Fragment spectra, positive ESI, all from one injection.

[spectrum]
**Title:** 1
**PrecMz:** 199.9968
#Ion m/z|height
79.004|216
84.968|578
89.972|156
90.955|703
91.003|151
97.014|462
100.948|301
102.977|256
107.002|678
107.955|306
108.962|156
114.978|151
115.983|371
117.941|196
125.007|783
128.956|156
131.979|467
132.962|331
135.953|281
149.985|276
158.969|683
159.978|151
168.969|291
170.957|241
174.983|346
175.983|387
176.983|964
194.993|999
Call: Reads as inorganic or metal-containing ion. Retention 10.4 min.

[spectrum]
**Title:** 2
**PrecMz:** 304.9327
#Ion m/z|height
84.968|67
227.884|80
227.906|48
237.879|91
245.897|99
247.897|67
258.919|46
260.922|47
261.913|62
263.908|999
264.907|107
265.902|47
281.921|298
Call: Reads as inorganic or metal-containing ion. Retention 10.4 min.

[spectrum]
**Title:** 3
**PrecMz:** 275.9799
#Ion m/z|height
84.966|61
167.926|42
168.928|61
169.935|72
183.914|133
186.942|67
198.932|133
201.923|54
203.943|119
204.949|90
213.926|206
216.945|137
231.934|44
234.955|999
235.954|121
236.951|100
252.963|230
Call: Reads as inorganic or metal-containing ion. Retention 10.1 min.

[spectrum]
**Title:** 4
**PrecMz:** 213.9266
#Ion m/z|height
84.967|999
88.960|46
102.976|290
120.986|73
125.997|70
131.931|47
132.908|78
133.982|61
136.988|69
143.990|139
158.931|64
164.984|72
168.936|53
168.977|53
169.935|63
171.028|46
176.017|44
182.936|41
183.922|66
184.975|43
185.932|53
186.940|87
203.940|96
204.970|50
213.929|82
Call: Reads as inorganic or metal-containing ion. This scan alone may not settle the call. Retention 9.9 min.

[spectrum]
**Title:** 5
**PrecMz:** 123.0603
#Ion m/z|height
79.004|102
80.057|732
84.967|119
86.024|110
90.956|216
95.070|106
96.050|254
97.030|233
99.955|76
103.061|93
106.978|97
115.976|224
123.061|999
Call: Mass differences fit HCN to 96.050. Retention 10.0 min.

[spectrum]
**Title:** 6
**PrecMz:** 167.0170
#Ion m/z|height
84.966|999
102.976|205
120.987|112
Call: Reads as inorganic or metal-containing ion. Retention 10.0 min.

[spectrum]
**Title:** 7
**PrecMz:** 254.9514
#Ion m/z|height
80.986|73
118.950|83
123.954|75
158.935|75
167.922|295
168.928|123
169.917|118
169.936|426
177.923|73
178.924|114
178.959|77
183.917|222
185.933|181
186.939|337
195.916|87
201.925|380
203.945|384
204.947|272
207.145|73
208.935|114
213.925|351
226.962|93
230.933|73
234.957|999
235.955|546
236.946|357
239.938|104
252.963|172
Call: Reads as inorganic or metal-containing ion. This scan alone may not settle the call. Retention 10.0 min.

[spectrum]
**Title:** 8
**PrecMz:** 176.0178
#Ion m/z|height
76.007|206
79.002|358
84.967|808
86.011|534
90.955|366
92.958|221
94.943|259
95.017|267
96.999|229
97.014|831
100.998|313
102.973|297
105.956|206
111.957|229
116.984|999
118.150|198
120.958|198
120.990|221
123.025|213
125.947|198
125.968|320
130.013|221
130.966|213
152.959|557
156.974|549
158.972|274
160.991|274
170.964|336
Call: Mass differences fit CH2O2 to 130.013. Retention 10.2 min.

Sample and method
Organism or sample type: Mus musculus
Mass spectrometer: impact
Material: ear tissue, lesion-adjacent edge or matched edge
Treatment: Leishmania major infection
Time: 8 weeks post-infection
Extract: organic (dichloromethane:methanol 3:1)
Title: Leishmania major ear infection Apr 2017
Keywords: cutaneous leishmaniasis, ear
MassIVE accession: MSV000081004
